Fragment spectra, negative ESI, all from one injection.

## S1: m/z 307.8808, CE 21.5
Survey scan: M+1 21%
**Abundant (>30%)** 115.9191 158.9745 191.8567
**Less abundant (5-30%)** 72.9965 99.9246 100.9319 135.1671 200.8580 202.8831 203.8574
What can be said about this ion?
Likely inorganic or metal-containing ion. Elutes at 39.8 min.

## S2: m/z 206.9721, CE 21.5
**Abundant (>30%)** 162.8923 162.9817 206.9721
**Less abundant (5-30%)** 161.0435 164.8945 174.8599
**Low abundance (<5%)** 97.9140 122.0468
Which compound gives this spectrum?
Likely inorganic or metal-containing ion. Elutes at 39.8 min.

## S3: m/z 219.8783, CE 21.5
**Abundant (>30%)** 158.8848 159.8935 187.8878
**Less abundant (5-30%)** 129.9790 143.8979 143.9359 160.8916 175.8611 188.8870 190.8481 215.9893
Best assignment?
Likely inorganic or metal-containing ion. Elutes at 39.8 min.

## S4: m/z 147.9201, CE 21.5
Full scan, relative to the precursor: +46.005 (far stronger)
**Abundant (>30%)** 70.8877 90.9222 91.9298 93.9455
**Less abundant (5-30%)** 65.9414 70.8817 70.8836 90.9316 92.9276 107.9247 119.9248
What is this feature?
Likely inorganic or metal-containing ion. Elutes at 39.8 min.

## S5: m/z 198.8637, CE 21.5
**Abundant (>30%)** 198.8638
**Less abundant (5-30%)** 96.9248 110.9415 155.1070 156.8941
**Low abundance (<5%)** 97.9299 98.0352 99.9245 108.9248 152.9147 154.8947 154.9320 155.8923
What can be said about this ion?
Likely inorganic or metal-containing ion. Elutes at 39.9 min.

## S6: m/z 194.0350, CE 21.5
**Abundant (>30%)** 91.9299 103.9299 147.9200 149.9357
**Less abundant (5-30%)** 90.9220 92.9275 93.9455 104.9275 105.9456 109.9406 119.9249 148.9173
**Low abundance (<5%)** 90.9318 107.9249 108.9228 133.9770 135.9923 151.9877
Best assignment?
Likely inorganic or metal-containing ion. The spectrum may be mixed. Elutes at 39.8 min.

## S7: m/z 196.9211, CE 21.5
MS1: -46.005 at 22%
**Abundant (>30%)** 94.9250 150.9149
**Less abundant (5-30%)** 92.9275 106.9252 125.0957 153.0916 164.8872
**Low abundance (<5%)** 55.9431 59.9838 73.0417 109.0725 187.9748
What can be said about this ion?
Likely inorganic or metal-containing ion. Elutes at 39.9 min.

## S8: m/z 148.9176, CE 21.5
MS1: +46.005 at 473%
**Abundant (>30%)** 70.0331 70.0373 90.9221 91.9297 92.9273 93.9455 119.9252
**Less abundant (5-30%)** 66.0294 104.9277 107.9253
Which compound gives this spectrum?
Likely inorganic or metal-containing ion. Elutes at 39.8 min.

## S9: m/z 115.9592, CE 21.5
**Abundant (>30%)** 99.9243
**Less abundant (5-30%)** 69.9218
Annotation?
Likely inorganic or metal-containing ion. A better scan would help confirm this. The spectrum may be mixed. Elutes at 39.9 min.

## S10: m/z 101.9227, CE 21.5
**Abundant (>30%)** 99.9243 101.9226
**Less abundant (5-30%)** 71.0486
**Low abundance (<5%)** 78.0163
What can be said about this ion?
Likely inorganic or metal-containing ion. A better scan would help confirm this. The spectrum may be mixed. Elutes at 39.8 min.

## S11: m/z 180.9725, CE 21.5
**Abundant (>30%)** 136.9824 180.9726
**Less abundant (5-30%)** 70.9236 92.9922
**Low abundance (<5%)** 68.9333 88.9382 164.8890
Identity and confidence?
Likely inorganic or metal-containing ion. Elutes at 39.8 min.

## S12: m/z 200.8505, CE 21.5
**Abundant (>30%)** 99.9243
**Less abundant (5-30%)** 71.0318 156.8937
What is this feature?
Likely inorganic or metal-containing ion. A better scan would help confirm this. The spectrum may be mixed. Elutes at 39.8 min.

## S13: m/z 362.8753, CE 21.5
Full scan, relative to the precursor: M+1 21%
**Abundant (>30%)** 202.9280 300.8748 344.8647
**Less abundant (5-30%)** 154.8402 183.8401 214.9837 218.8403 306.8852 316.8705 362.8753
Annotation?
Likely inorganic or metal-containing ion. Elutes at 39.8 min.

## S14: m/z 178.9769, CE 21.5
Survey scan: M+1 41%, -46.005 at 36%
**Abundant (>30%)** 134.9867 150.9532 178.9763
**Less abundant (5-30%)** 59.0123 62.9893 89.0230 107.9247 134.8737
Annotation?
Likely inorganic or metal-containing ion. Elutes at 39.8 min.

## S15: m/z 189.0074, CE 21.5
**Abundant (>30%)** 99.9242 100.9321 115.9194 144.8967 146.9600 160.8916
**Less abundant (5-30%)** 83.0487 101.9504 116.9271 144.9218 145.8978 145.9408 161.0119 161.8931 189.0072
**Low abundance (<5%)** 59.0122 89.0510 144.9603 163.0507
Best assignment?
Likely inorganic or metal-containing ion. Elutes at 39.8 min.

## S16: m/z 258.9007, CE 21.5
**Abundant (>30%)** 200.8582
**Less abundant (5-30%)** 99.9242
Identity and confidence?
Likely inorganic or metal-containing ion. A better scan would help confirm this. Elutes at 39.8 min.

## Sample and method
Organism: Solanum lycopersicum
Acquired on: Thermo Q Exactive Plus Orbitrap
Treatment: hypoxia (48 h waterlogging)
Method: C30 reversed phase, negative mode
Strain: Moneymaker
Extract: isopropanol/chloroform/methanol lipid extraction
Material: roots
Sample: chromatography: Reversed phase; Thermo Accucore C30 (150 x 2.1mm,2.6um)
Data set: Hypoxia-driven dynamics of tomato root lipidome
